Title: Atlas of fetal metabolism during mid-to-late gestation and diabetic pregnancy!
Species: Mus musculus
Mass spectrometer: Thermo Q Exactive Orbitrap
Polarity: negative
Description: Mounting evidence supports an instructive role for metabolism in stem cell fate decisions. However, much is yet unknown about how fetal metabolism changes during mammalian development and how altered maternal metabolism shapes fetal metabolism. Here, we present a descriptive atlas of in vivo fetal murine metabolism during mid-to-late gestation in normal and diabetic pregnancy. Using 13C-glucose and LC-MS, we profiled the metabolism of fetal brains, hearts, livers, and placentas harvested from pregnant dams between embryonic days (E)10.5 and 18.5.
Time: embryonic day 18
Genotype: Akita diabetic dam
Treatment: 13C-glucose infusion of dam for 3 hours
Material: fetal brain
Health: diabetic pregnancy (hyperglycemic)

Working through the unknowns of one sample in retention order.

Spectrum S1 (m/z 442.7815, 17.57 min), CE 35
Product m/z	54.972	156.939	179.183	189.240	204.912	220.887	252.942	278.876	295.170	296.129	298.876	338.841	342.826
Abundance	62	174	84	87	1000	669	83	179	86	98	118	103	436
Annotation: Reads as inorganic or metal-containing ion. Confidence 0.80.

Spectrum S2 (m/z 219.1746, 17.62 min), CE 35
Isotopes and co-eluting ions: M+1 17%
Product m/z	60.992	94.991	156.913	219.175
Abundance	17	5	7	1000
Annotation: Tentative composition C15H23O-.

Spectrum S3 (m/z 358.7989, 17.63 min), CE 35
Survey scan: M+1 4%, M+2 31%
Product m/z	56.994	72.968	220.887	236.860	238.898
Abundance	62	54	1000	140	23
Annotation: Reads as inorganic or metal-containing ion. Confidence 0.80.

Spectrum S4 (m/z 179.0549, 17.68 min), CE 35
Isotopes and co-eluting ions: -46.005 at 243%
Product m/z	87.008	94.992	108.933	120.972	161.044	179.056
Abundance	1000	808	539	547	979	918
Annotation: The ion is C6H11O6-. A better scan would help confirm this.

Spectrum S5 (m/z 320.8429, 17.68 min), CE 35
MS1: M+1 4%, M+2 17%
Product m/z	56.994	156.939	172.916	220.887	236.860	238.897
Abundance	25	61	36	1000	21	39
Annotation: Reads as inorganic or metal-containing ion. Confidence 0.80.

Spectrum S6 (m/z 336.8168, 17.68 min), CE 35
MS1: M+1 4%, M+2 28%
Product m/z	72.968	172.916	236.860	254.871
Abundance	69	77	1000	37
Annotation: Reads as inorganic or metal-containing ion. Confidence 0.80.

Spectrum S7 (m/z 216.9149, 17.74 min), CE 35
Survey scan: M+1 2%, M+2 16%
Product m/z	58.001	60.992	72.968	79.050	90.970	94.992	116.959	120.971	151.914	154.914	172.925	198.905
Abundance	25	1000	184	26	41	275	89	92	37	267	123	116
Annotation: Reads as inorganic or metal-containing ion. Confidence 0.80.

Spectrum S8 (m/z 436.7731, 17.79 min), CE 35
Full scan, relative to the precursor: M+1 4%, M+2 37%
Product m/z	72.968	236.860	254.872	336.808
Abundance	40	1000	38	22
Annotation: Reads as inorganic or metal-containing ion. A better scan would help confirm this. Confidence 0.78.

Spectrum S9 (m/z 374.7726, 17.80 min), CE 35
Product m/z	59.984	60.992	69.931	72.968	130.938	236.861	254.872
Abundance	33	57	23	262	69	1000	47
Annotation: Reads as inorganic or metal-containing ion. Confidence 0.80.

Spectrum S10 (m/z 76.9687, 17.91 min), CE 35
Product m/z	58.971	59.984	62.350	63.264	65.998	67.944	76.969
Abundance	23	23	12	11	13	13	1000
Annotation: Reads as inorganic or metal-containing ion. Confidence 0.65.

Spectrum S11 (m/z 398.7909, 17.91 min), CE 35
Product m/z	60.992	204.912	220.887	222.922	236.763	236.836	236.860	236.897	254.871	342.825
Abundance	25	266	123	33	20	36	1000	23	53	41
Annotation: Reads as inorganic or metal-containing ion. Confidence 0.80.

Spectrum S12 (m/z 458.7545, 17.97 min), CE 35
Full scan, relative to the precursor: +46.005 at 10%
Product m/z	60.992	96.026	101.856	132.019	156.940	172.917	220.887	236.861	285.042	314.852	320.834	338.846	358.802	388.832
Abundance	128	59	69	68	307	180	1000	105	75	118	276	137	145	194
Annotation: Reads as inorganic or metal-containing ion. Confidence 0.80.

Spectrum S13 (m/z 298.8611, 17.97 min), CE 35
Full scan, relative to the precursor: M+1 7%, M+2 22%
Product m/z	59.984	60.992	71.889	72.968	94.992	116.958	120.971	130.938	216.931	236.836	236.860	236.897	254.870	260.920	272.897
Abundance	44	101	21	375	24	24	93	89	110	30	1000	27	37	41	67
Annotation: Reads as inorganic or metal-containing ion. Confidence 0.80.

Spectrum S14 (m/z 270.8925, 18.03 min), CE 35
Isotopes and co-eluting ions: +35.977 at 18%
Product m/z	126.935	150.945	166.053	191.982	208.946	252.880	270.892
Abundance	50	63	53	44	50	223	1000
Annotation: Reads as inorganic or metal-containing ion. Confidence 0.65.

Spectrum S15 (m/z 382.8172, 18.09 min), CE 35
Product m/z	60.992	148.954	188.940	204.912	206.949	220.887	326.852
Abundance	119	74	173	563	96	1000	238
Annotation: Reads as inorganic or metal-containing ion. Confidence 0.80.
